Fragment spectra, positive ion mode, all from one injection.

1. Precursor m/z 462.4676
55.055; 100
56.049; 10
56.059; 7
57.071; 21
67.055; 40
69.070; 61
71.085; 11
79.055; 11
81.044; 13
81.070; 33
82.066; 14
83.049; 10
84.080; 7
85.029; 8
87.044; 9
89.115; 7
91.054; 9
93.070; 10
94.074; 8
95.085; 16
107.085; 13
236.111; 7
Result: Best ion formula, uncertain: C31H60NO+. Observed at 417 s.
Assigned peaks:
- 107.085 = C8H11+
- 95.085 = C7H11+
- 93.070 = C7H9+
- 91.054 = C7H7+
- 84.080 = C5H10N+
- 83.049 = C5H7O+
- 82.066 = C5H8N+
- 81.070 = C6H9+
- 79.055 = C6H7+
- 71.085 = C5H11+
- 69.070 = C5H9+
- 57.071 = C4H9+
- 56.049 = C3H6N+
- 55.055 = C4H7+

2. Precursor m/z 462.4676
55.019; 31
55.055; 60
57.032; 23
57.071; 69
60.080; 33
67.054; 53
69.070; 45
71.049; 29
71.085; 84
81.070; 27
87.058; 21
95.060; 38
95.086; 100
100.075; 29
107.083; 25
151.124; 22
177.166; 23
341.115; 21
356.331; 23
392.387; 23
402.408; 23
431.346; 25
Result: Best ion formula, uncertain: C31H60NO+. Observed at 420 s.
Assigned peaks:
- 402.408 = C28H52N+ (loss of C3H8O)
- 100.075 = C5H10NO+
- 95.086 = C7H11+
- 81.070 = C6H9+
- 71.085 = C5H11+
- 71.049 = C4H7O+
- 69.070 = C5H9+
- 67.054 = C5H7+
- 57.071 = C4H9+
- 55.055 = C4H7+

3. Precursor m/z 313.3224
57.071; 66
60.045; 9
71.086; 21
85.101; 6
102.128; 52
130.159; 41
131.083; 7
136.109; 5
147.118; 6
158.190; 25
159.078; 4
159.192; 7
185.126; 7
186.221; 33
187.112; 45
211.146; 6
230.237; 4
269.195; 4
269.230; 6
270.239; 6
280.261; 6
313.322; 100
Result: C19H41N2O+; most likely C19H40N2O as [M+H]+. No structure assigned. This scan alone may not settle the call. Observed at 406 s.
Assigned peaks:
- 313.322 = precursor
- 186.221 = C12H28N+ (loss of C7H13NO)
- 158.190 = C10H24N+ (loss of C9H17NO)
- 130.159 = C8H20N+ (loss of C11H21NO)
- 102.128 = C6H16N+
- 85.101 = C6H13+
- 71.086 = C5H11+
- 60.045 = C2H6NO+
- 57.071 = C4H9+
Candidates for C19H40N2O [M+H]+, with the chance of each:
- 0.12 N-[3-(dimethylamino)propyl]tetradecanamide, CCCCCCCCCCCCCC(=O)NCCCN(C)C
- 0.11 octadecylurea, CCCCCCCCCCCCCCCCCCNC(N)=O
- 0.77 something else

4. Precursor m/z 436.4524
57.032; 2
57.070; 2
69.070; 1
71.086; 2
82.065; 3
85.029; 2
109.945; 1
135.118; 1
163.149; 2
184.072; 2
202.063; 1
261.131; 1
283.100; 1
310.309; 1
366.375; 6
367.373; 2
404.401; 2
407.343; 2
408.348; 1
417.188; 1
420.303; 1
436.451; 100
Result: Fragments with one fitting formula: 82.065 C5H8N+, 71.086 C5H11+, 69.070 C5H9+, 57.070 C4H9+. Observed at 412 s.

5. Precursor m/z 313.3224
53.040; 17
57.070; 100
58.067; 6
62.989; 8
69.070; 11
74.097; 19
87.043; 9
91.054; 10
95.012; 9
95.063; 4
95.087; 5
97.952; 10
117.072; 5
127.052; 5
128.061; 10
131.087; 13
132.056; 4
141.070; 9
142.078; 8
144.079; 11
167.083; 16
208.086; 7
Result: C19H41N2O+; most likely C19H40N2O as [M+H]+. No structure assigned. This scan alone may not settle the call. Observed at 417 s.
Assigned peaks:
- 91.054 = C7H7+
- 74.097 = C4H12N+
- 69.070 = C5H9+
- 57.070 = C4H9+

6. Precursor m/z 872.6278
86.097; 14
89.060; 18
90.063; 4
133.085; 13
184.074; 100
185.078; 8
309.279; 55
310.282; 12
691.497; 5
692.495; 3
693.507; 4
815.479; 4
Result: Fragments with one fitting formula: 89.060 C4H9O2+, 86.097 C5H12N+. Possible markers: 89.060 (polyethylene glycol unit). Observed at 419 s.

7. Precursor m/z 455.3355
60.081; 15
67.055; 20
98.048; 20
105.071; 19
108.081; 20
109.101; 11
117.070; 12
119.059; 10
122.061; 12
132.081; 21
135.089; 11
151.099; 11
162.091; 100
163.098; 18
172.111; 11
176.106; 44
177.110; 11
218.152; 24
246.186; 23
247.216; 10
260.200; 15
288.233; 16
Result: Best ion formula, uncertain: C24H48NaO6+. This scan alone may not settle the call. Some main peaks are unassigned, so the spectrum may be mixed. Observed at 416 s.

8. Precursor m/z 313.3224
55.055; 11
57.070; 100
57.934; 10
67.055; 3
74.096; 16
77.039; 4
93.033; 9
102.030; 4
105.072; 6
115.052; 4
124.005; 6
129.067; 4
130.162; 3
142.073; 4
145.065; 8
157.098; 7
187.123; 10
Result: Composition C19H41N2O+; not identified further. This scan alone may not settle the call. Observed at 411 s.
Assigned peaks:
- 77.039 = C6H5+
- 74.096 = C4H12N+
- 57.070 = C4H9+
- 55.055 = C4H7+
Candidates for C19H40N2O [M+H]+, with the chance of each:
- 0.15 octadecylurea, CCCCCCCCCCCCCCCCCCNC(N)=O
- 0.85 something else

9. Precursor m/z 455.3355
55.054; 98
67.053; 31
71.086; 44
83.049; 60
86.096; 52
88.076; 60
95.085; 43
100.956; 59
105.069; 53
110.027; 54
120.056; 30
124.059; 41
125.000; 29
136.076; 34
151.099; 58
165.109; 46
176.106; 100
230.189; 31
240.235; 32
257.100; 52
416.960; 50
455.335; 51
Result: Fragments with one fitting formula: 95.085 C7H11+, 88.076 C4H10NO+, 86.096 C5H12N+, 71.086 C5H11+, 55.054 C4H7+. Observed at 412 s.

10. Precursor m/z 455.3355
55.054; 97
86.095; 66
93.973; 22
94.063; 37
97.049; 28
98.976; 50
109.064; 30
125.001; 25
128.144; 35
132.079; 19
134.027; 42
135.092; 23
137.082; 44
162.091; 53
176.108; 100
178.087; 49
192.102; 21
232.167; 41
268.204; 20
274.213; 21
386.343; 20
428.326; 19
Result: Fragments with one fitting formula: 137.082 C6H9N4+, 135.092 C8H11N2+, 128.144 C8H18N+, 55.054 C4H7+. Observed at 412 s.

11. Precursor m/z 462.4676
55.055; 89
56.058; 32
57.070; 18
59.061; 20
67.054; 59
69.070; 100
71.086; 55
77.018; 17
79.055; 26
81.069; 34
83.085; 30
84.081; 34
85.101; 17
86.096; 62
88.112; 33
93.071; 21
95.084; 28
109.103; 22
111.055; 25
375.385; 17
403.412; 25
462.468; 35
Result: Best ion formula, uncertain: C31H60NO+. Observed at 419 s.
Assigned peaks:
- 462.468 = precursor
- 88.112 = C5H14N+
- 86.096 = C5H12N+
- 85.101 = C6H13+
- 84.081 = C5H10N+
- 83.085 = C6H11+
- 79.055 = C6H7+
- 71.086 = C5H11+
- 69.070 = C5H9+
- 67.054 = C5H7+
- 57.070 = C4H9+
- 55.055 = C4H7+

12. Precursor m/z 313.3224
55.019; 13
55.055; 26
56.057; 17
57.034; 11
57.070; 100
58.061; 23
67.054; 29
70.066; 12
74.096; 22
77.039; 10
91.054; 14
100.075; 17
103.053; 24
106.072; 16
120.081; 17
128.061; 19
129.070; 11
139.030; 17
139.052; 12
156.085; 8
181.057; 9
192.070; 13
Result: C19H41N2O+; most likely C19H40N2O as [M+H]+. No structure assigned. This scan alone may not settle the call. Observed at 416 s.
Assigned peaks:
- 100.075 = C5H10NO+
- 91.054 = C7H7+
- 77.039 = C6H5+
- 74.096 = C4H12N+
- 70.066 = C4H8N+
- 67.054 = C5H7+
- 57.070 = C4H9+
- 57.034 = C3H5O+
- 55.055 = C4H7+
- 55.019 = C3H3O+

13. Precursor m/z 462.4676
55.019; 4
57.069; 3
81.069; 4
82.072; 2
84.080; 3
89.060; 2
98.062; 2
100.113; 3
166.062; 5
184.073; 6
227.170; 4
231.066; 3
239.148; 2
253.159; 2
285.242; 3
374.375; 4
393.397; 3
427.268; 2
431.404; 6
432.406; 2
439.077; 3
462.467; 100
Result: Fragments with one fitting formula: 89.060 C4H9O2+, 84.080 C5H10N+, 81.069 C6H9+. Possible markers: 89.060 (polyethylene glycol unit), 84.080 (lysine or pipecolate immonium). Observed at 420 s.

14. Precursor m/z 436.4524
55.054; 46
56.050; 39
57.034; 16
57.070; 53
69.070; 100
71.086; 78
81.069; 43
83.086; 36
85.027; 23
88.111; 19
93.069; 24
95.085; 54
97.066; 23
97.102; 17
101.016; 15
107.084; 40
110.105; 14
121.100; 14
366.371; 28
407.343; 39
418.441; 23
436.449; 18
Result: C29H58NO+; most likely C29H57NO as [M+H]+. No structure assigned. Observed at 411 s.
Assigned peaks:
- 436.449 = precursor
- 418.441 = C29H56N+ (loss of H2O)
- 366.371 = C24H48NO+ (loss of C5H10)
- 97.066 = C6H9O+
- 95.085 = C7H11+
- 88.111 = C5H14N+
- 83.086 = C6H11+
- 81.069 = C6H9+
- 71.086 = C5H11+
- 69.070 = C5H9+
- 57.070 = C4H9+
- 57.034 = C3H5O+
- 56.050 = C3H6N+
- 55.054 = C4H7+

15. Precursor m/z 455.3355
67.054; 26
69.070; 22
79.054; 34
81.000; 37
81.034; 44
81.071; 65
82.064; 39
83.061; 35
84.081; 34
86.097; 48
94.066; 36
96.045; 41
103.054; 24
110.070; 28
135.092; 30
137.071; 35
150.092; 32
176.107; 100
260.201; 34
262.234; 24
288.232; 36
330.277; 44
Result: Fragments with one fitting formula: 150.092 C9H12NO+, 137.071 C7H9N2O+, 135.092 C8H11N2+, 103.054 C8H7+, 96.045 C5H6NO+, 84.081 C5H10N+, 83.061 C4H7N2+, 81.034 C5H5O+, 79.054 C6H7+, 69.070 C5H9+, 67.054 C5H7+. Possible markers: 84.081 (lysine or pipecolate immonium). Observed at 413 s.

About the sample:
Organism: Tunicata
Mass spectrometer: 6545 Q-TOF LC/MS
Preparation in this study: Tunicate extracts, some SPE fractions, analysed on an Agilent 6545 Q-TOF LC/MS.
Method: Agilent 6545 Q-TOF LC/MS
Material: tunicate
Dataset: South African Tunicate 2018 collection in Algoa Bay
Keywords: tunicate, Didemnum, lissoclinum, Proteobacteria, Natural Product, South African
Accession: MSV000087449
